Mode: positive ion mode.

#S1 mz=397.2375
81.0701 10 C6H9+
109.0649 10 C7H9O+
119.0857 12 C9H11+
131.0856 11
133.1013 13
135.0806 9 C9H11O+
143.0859 9 C11H11+
145.1013 12
149.0963 9
151.0755 15 C9H11O2+
159.0807 10 C11H11O+
171.1170 18 C13H15+
199.1120 14 C14H15O+
217.1225 13 C14H17O2+
301.1447 10 C18H21O4+ (loss of C7H12)
362.1685 14
380.1777 11
397.2393 100 C25H33O4+ (precursor)
Interpretation: C25H33O4+; most likely C25H32O4 as [M+H]+. No structure assigned. tR 7.1 min.

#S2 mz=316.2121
81.0700 3
87.0442 6 C4H7O2+
93.0699 9 C7H9+
105.0699 4
107.0856 4
109.0649 4 C7H9O+
133.1012 19
137.0597 3
147.1169 10 C11H15+
149.0962 5
151.0762 5 C9H11O2+
151.1118 100 C10H15O+
165.1276 5 C11H17O+
175.1118 13
193.1224 84
221.1174 3
237.1487 47 C14H21O3+ (loss of C2H9NO2)
299.1853 18 C16H27O5+ (loss of NH3)
Interpretation: [M+NH4]+ of C16H26O5; a weak lead is CCC=CCC1C(=O)CCC1CC(=O)OCCOCCO or something close to it. tR 7.2 min.
Ranked candidates for C16H26O5 [M+NH4]+: CCC=CCC1C(=O)CCC1CC(=O)OCCOCCO: 0.17 | something else: 0.83

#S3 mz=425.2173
93.0700 8 C7H9+
105.0701 7 C8H9+
107.0856 10 C8H11+
119.0857 8 C9H11+
121.1013 11 C9H13+
131.0857 35
135.0806 8 C9H11O+
145.1013 26
149.0963 82
163.1119 28 C11H15O+
167.0707 7 C9H11O3+
167.1069 100 C10H15O2+
191.1068 37 C12H15O2+
205.1225 17 C13H17O2+
209.1172 20 C12H17O3+
223.1330 67 C13H19O3+
227.1270 12 C12H19O4+
241.1435 29 C13H21O4+
Interpretation: C22H33O8+; most likely C22H32O8 as [M+H]+. No structure assigned. tR 7.4 min.

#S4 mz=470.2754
95.0492 49 C6H7O+
99.0442 49 C5H7O2+
121.1013 54 C9H13+
131.0857 68
133.1012 51
135.0804 55 C9H11O+
149.0963 89
167.1069 81 C10H15O2+
191.1067 52 C12H15O2+
207.1010 57 C12H15O3+
209.1173 100 C12H17O3+
223.1316 55
357.1694 58 C21H25O5+
375.1828 60
389.1992 52
403.1774 66
417.1856 50
435.2054 91
Interpretation: Ion formula probably C24H40NO8+. tR 7.4 min.

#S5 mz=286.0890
131.0856 2
165.0227 2
177.0916 2
182.0497 19 C6H8N5S+
184.0447 2
191.1070 2
194.0496 61 C7H8N5S+ (loss of C4H9Cl)
209.1171 2
219.1015 2
231.0701 5
237.1125 3
248.0967 8
250.1124 100 C11H16N5S+ (loss of HCl)
251.1282 2
251.1644 2
269.1382 3
269.1740 2
286.0917 7 C11H17ClN5S+ (precursor)
Interpretation: C11H17ClN5S+; most likely C11H16ClN5S as [M+H]+. No structure assigned. tR 7.5 min.

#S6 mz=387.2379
81.0701 8 C6H9+
87.0442 15 C4H7O2+
89.0597 10 C4H9O2+
93.0700 13 C7H9+
105.0700 8 C8H9+
107.0856 10 C8H11+
109.0650 8 C7H9O+
121.1013 7 C9H13+
131.0857 10
133.1013 18
145.1013 6
147.1171 7 C11H15+
149.0963 18
151.1119 46 C10H15O+
175.1119 11 C12H15O+
193.1226 24 C12H17O2+
237.1487 100 C14H21O3+
352.1839 6
Interpretation: [M+H]+ of C20H34O7; a weak lead is CCC=CCC1C(=O)CCC1CC(=O)OCCOCCOCCOCCO or something close to it. tR 7.5 min.
Ranked candidates for C20H34O7 [M+H]+: CCC=CCC1C(=O)CCC1CC(=O)OCCOCCOCCOCCO: 0.35 | something else: 0.65

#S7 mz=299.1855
93.0700 29 C7H9+
95.0857 34 C7H11+
97.0650 35 C6H9O+
105.0702 27 C8H9+
107.0856 37 C8H11+
113.0963 45 C7H13O+
119.0858 35 C9H11+
133.1013 65
147.1170 32 C11H15+
151.1120 100 C10H15O+
155.1069 100 C9H15O2+
161.0962 31 C11H13O+
169.0862 27 C9H13O3+
175.1119 31
193.1225 75 C12H17O2+
207.1018 35
237.1486 41 C14H21O3+ (loss of C2H6O2)
267.1229 32
Interpretation: [M+H]+ of C16H26O5; a weak lead is CCC=CCC1C(=O)CCC1CC(=O)OCCOCCO or something close to it. tR 7.9 min.
Ranked candidates for C16H26O5 [M+H]+: CCC=CCC1C(=O)CCC1CC(=O)OCCOCCO: 0.25 | something else: 0.75

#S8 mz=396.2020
95.0856 28 C7H11+
121.0649 70 C8H9O+
145.1012 26
151.1118 29 C10H15O+
237.1479 52 C14H21O3+
273.1255 100
276.1595 23 C16H22NO3+
287.1280 28 C17H19O4+
301.1436 59 C18H21O4+ (loss of C2H9NO3)
329.1382 33 C19H21O5+ (loss of CH9NO2)
333.1698 34 C19H25O5+ (loss of CH5NO2)
343.1917 25
347.1488 42 C19H23O6+ (loss of CH7NO)
347.1861 25
361.1639 64 C20H25O6+ (loss of H2O + NH3)
361.2022 47
379.1753 59 C20H27O7+ (loss of NH3)
379.2133 24
Interpretation: Ion formula C20H30NO7+; adduct and structure open. tR 7.9 min.

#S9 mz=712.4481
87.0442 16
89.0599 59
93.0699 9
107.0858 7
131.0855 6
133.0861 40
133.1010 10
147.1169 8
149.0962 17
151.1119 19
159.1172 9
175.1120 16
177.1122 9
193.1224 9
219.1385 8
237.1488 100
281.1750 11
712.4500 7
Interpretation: Tentative formulas, best first: C34H66NO14+ 0.76. The first would be C34H62O14 as [M+NH4]+. If C34H66NO14+: fragments: 281.1750 C16H25O4+, 237.1488 C14H21O3+, 219.1385 C14H19O2+, 193.1224 C12H17O2+, 177.1122 C8H17O4+, 175.1120 C12H15O+, 159.1172 C12H15+, 151.1119 C10H15O+, 147.1169 C11H15+, 107.0858 C8H11+, 93.0699 C7H9+, 89.0599 C4H9O2+, 87.0442 C4H7O2+. tR 7.9 min.

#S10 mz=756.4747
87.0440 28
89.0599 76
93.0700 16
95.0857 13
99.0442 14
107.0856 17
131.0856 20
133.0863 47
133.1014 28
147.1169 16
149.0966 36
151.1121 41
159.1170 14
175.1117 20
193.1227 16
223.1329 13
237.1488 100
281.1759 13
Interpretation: Tentative formulas, best first: C36H70NO15+ 0.58. The first would be C36H66O15 as [M+NH4]+. If C36H70NO15+: fragments: 281.1759 C16H25O4+, 237.1488 C14H21O3+, 223.1329 C13H19O3+, 193.1227 C12H17O2+, 175.1117 C12H15O+, 159.1170 C12H15+, 151.1121 C10H15O+, 147.1169 C11H15+, 107.0856 C8H11+, 99.0442 C5H7O2+, 95.0857 C7H11+, 93.0700 C7H9+, 89.0599 C4H9O2+, 87.0440 C4H7O2+. tR 8.0 min.

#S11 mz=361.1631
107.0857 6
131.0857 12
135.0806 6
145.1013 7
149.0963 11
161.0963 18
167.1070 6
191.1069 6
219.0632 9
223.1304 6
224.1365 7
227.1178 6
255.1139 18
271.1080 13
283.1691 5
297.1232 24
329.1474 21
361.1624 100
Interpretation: Fragments with one fitting formula: 167.1070 C10H15O2+, 135.0806 C9H11O+, 107.0857 C8H11+. tR 8.1 min.

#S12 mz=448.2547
87.0443 58 C4H7O2+
89.0235 35 C3H5O3+
93.0700 31 C7H9+
107.0856 35 C8H11+
113.0599 30 C6H9O2+
119.0858 28 C9H11+
131.0857 33
133.1014 45
145.1015 28
149.0965 44
151.1120 100 C10H15O+
173.0809 41 C8H13O4+
175.1122 33 C12H15O+
193.1227 79 C12H17O2+
237.1485 89 C14H21O3+
413.1938 47
431.2094 29
448.2484 28
Interpretation: Ion formula probably C21H38NO9+. tR 8.1 min.

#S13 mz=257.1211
79.0545 10 C6H7+
93.0700 12 C7H9+
105.0701 11 C8H9+
107.0857 19 C8H11+
115.0578 20 C6H11S+
119.0857 9 C9H11+
121.0650 22 C8H9O+
121.1013 12 C9H13+
131.0857 100
135.0806 10 C9H11O+
145.1013 32
149.0963 76
163.1120 26 C11H15O+ (loss of C2H6O2S)
165.0736 28 C10H13S+ (loss of C3H8O3)
165.0911 7 C10H13O2+ (loss of C3H8OS)
191.1068 50 C12H15O2+ (loss of CH6OS)
209.1175 93 C12H17O3+ (loss of CH4S)
225.0944 17 C12H17O2S+ (loss of CH4O)
Interpretation: C13H21O3S+; most likely C13H20O3S as [M+H]+. No structure assigned. tR 8.3 min.

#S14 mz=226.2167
83.0858 19 C6H11+
91.0543 39 C7H7+
97.1013 21 C7H13+
105.0701 10 C8H9+
108.0809 92 C7H10N+
131.0857 17
133.1011 15
134.1047 45
148.1204 37
151.1118 14
152.1153 49
166.1323 12
176.1152 10
184.2062 100 C12H26N+ (loss of C2H2O)
208.1418 10
208.1789 11
209.1174 13
226.2167 39 C14H28NO+ (precursor)
Interpretation: Ion formula probably C14H28NO+. tR 8.3 min.

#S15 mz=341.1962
81.0701 24 C6H9+
93.0700 29 C7H9+
99.0442 24 C5H7O2+
107.0855 25 C8H11+
109.0650 28 C7H9O+
113.0596 30 C6H9O2+
119.0857 24 C9H11+
131.0705 100 C6H11O3+
131.0852 23
133.1013 41
147.1171 28 C11H15+
149.0965 25
151.1119 91 C10H15O+
161.0964 24 C11H13O+
193.1223 44 C12H17O2+
203.1071 23
306.1783 64
324.1889 30
Interpretation: C18H29O6+; most likely C18H28O6 as [M+H]+. No structure assigned. tR 8.3 min.

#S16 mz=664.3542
81.0700 25 C6H9+
85.0286 31 C4H5O2+
91.0391 27 C3H7O3+
91.0543 40 C7H7+
93.0700 27 C7H9+
105.0701 38 C8H9+
107.0855 25 C8H11+
119.0856 35 C9H11+
121.1013 46 C9H13+
131.0857 52
133.1013 100
135.1168 26 C10H15+
145.1013 34
147.1169 79 C11H15+
151.1119 28 C10H15O+
171.1171 32 C13H15+
213.1639 96 C16H21+
231.1745 70 C16H23O+
Interpretation: Ion formula probably C31H54NO14+. tR 8.4 min.

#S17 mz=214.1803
77.0389 12 C6H5+
81.0701 38 C6H9+
83.0857 14 C6H11+
85.0650 12 C5H9O+
95.0493 43 C6H7O+
95.0857 89 C7H11+
97.0650 11 C6H9O+
105.0702 7 C8H9+
109.1013 18 C8H13+
119.0858 14 C9H11+ (loss of C3H13NO2)
133.1013 14
137.1327 10 C10H17+ (loss of C2H7NO2)
141.0006 100
158.0273 52
161.1327 49 C12H17+ (loss of 2 H2O + NH3)
179.1433 23 C12H19O+ (loss of H2O + NH3)
197.1541 11 C12H21O2+ (loss of NH3)
214.1810 8 C12H24NO2+ (precursor)
Interpretation: Ion formula C12H24NO2+; adduct and structure open. tR 8.4 min.

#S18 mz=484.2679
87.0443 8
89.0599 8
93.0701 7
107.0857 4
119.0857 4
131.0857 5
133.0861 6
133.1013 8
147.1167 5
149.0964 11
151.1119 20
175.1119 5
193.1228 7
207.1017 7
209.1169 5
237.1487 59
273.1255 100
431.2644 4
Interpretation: Fragments with one fitting formula: 151.1119 C10H15O+, 93.0701 C7H9+, 89.0599 C4H9O2+, 87.0443 C4H7O2+. tR 8.4 min.

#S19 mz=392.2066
105.0700 17 C8H9+
113.0598 77 C6H9O2+
133.1013 13
135.0807 19 C9H11O+
149.0235 100 C8H5O3+
150.0269 54
158.0966 21 C11H12N+
207.1015 87 C12H15O3+
209.1171 23 C12H17O3+
212.1433 27 C15H18N+
214.1592 15 C15H20N+
297.1483 15 C19H21O3+ (loss of C2H9NO3)
329.1744 20 C20H25O4+ (loss of CH5NO2)
343.1537 15 C20H23O5+ (loss of CH7NO)
356.2954 29
357.1687 31
357.2065 19
375.1796 36 C21H27O6+ (loss of NH3)
Interpretation: Ion formula probably C21H30NO6+. tR 8.5 min.

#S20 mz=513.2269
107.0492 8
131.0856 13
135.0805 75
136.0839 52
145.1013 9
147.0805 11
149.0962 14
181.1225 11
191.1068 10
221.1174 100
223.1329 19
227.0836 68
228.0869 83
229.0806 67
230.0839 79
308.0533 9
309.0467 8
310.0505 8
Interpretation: Fragments with one fitting formula: 135.0805 C9H11O+, 107.0492 C7H7O+. tR 8.5 min.

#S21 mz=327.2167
81.0701 9 C6H9+
91.0543 8 C7H7+
93.0700 21 C7H9+
101.0599 21 C5H9O2+
105.0700 12 C8H9+
107.0856 11 C8H11+
109.0650 12 C7H9O+
131.0856 8
133.1013 36
147.1169 16 C11H15+
149.0963 12
151.1119 87 C10H15O+
155.1068 11 C9H15O2+
156.1102 10
165.1276 9 C11H17O+
175.1119 11 C12H15O+
193.1225 37 C12H17O2+
251.1645 100 C15H23O3+ (loss of C3H8O2)
Interpretation: C18H31O5+; most likely C18H30O5 as [M+H]+. No structure assigned. tR 8.6 min.

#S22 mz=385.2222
93.0700 37 C7H9+
99.0442 42 C5H7O2+
105.0700 27 C8H9+
107.0857 29 C8H11+
109.0649 32 C7H9O+
111.0806 45 C7H11O+
131.0856 32
133.1013 86
139.0754 100 C8H11O2+
140.0789 59
147.1169 61 C11H15+
151.1119 77 C10H15O+
171.1020 92 C9H15O3+
172.1051 63
175.1120 34 C12H15O+
193.1226 41 C12H17O2+
207.1379 27 C13H19O2+
225.1481 54 C13H21O3+
Interpretation: C20H33O7+; most likely C20H32O7 as [M+H]+. No structure assigned. tR 8.6 min.

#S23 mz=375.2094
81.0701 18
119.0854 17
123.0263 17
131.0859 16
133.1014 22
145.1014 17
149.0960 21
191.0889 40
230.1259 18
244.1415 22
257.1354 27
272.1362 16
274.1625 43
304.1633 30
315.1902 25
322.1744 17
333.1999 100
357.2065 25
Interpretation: Mass differences fit C2H2O to 333.1999. Fragments with one fitting formula: 119.0854 C9H11+, 81.0701 C6H9+. tR 8.6 min.

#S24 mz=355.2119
81.0702 4
85.0650 14 C5H9O+
91.0543 3
93.0700 7 C7H9+
95.0492 5 C6H7O+
105.0699 4 C8H9+
107.0858 4
109.0649 5 C7H9O+
113.0598 25 C6H9O2+
127.0755 7 C7H11O2+
131.0704 41 C6H11O3+
133.1012 22
145.0861 100
147.1169 7 C11H15+
151.1119 45 C10H15O+
175.1119 6 C12H15O+
193.1225 21 C12H17O2+
211.1328 11 C12H19O3+
Interpretation: C19H31O6+; most likely C19H30O6 as [M+H]+. No structure assigned. tR 8.6 min.

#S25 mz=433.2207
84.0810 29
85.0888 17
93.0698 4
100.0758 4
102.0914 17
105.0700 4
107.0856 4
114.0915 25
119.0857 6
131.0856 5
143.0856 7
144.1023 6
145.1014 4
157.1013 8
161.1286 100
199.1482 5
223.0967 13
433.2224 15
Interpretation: Fragments with one fitting formula: 161.1286 C7H17N2O2+, 157.1013 C12H13+, 144.1023 C7H14NO2+, 143.0856 C11H11+, 119.0857 C9H11+, 114.0915 C6H12NO+, 102.0914 C5H12NO+, 84.0810 C5H10N+. tR 8.7 min.

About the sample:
Source given for the study: Ocean Environmental Samples
Mass spectrometer: Q Exactive
Study design: Ocean environmental samples from a CCE P2107 cruise were analysed by LC-MS on a Q Exactive, with domoic acid and related toxin standards.
Setting: ocean, CCE P2107 cruise
Method: Q Exactive
Study: 220420 CCEP2107JA EnvMetabOrbi
